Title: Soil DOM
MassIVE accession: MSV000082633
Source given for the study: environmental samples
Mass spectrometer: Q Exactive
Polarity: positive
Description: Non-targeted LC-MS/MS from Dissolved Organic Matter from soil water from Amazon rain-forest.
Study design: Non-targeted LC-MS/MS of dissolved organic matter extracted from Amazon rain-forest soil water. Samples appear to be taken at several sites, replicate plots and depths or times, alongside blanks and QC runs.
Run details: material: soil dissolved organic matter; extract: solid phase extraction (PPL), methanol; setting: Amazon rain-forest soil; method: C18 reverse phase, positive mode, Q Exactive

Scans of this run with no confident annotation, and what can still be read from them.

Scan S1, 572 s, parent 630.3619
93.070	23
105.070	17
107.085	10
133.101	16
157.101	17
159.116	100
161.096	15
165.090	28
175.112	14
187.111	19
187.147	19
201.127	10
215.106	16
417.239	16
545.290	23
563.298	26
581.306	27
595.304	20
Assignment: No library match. No confident formula. Low-mass fragments fit 159.116 C12H15+, 157.101 C12H13+, 133.101 C10H13+, 107.085 C8H11+, 105.070 C8H9+, 93.070 C7H9+.

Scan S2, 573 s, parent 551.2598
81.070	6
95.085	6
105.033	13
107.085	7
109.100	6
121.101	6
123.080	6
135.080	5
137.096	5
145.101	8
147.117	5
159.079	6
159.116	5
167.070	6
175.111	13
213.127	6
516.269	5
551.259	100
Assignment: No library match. No confident formula. Low-mass fragments fit 159.116 C12H15+, 147.117 C11H15+, 145.101 C11H13+, 137.096 C9H13O+, 135.080 C9H11O+, 123.080 C8H11O+, 121.101 C9H13+, 109.100 C8H13+, 107.085 C8H11+, 95.085 C7H11+, 81.070 C6H9+.

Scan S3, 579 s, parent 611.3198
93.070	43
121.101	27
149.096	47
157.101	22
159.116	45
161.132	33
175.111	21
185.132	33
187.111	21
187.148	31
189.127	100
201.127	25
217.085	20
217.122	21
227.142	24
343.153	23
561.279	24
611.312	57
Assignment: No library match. No confident formula. Low-mass fragments fit 161.132 C12H17+, 159.116 C12H15+, 157.101 C12H13+, 149.096 C10H13O+, 121.101 C9H13+, 93.070 C7H9+.

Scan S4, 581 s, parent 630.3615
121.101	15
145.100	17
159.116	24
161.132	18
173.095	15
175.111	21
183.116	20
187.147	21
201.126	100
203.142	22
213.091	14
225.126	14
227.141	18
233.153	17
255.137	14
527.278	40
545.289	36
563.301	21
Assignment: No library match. No confident formula. Low-mass fragments fit 161.132 C12H17+, 159.116 C12H15+, 145.100 C11H13+, 121.101 C9H13+.

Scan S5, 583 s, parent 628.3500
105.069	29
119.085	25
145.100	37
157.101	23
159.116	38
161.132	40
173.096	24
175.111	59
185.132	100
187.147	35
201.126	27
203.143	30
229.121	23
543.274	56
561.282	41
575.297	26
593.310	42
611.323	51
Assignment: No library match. No confident formula. Low-mass fragments fit 161.132 C12H17+, 159.116 C12H15+, 157.101 C12H13+, 145.100 C11H13+, 119.085 C9H11+, 105.069 C8H9+.

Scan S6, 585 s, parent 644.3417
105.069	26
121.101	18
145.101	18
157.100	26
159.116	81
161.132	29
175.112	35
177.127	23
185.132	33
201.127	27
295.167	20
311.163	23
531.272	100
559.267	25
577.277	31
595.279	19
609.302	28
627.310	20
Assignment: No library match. No confident formula. Low-mass fragments fit 161.132 C12H17+, 159.116 C12H15+, 157.100 C12H13+, 145.101 C11H13+, 121.101 C9H13+, 105.069 C8H9+.

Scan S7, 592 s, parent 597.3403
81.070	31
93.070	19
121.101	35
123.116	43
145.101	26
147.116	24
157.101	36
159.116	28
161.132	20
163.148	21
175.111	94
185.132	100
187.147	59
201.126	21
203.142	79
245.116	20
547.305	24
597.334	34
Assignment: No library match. No confident formula. Low-mass fragments fit 163.148 C12H19+, 161.132 C12H17+, 159.116 C12H15+, 157.101 C12H13+, 147.116 C11H15+, 145.101 C11H13+, 123.116 C9H15+, 121.101 C9H13+, 93.070 C7H9+, 81.070 C6H9+.

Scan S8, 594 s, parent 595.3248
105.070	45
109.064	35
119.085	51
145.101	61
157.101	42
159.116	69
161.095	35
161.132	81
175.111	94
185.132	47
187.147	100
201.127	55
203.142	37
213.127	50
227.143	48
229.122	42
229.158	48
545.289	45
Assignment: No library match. No confident formula. Low-mass fragments fit 161.132 C12H17+, 159.116 C12H15+, 157.101 C12H13+, 145.101 C11H13+, 119.085 C9H11+, 109.064 C7H9O+, 105.070 C8H9+.

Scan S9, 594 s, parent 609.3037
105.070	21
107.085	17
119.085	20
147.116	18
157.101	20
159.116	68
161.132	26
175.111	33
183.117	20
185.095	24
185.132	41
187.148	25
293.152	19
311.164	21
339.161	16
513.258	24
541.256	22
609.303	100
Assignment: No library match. No confident formula. Low-mass fragments fit 161.132 C12H17+, 159.116 C12H15+, 157.101 C12H13+, 147.116 C11H15+, 119.085 C9H11+, 107.085 C8H11+, 105.070 C8H9+.

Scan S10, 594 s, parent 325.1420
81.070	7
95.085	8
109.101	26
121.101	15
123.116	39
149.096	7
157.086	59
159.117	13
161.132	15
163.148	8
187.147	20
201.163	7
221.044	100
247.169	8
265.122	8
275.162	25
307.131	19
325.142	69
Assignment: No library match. No confident formula. Low-mass fragments fit 163.148 C12H19+, 161.132 C12H17+, 159.117 C12H15+, 157.086 C8H13O3+, 149.096 C10H13O+, 123.116 C9H15+, 121.101 C9H13+, 109.101 C8H13+, 95.085 C7H11+, 81.070 C6H9+.

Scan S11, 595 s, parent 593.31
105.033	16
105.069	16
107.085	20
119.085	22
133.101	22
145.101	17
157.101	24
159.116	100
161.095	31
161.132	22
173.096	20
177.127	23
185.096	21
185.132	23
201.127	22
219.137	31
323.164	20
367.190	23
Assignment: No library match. No confident formula. Low-mass fragments fit 161.132 C12H17+, 159.116 C12H15+, 157.101 C12H13+, 145.101 C11H13+, 133.101 C10H13+, 119.085 C9H11+, 107.085 C8H11+, 105.069 C8H9+.

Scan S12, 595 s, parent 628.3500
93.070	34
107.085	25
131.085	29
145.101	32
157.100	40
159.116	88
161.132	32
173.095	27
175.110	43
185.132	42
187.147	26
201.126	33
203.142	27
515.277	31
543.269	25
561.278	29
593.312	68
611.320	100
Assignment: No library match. No confident formula. Low-mass fragments fit 161.132 C12H17+, 159.116 C12H15+, 157.100 C12H13+, 145.101 C11H13+, 131.085 C10H11+, 107.085 C8H11+, 93.070 C7H9+.

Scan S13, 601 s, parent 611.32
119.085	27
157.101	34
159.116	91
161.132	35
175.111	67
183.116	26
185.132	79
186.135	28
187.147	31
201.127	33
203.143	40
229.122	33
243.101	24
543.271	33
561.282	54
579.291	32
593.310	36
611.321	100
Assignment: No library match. No confident formula. Low-mass fragments fit 161.132 C12H17+, 159.116 C12H15+, 157.101 C12H13+, 119.085 C9H11+.

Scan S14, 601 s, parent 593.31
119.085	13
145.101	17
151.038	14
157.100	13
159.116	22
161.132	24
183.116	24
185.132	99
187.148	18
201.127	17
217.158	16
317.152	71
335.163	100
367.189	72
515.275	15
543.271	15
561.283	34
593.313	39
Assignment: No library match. No confident formula. Low-mass fragments fit 161.132 C12H17+, 159.116 C12H15+, 157.100 C12H13+, 145.101 C11H13+, 119.085 C9H11+.

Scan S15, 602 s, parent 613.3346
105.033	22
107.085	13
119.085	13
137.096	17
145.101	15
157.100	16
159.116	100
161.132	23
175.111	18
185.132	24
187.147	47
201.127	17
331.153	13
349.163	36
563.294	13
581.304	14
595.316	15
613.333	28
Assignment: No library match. No confident formula. Low-mass fragments fit 161.132 C12H17+, 159.116 C12H15+, 157.100 C12H13+, 145.101 C11H13+, 137.096 C9H13O+, 119.085 C9H11+, 107.085 C8H11+.
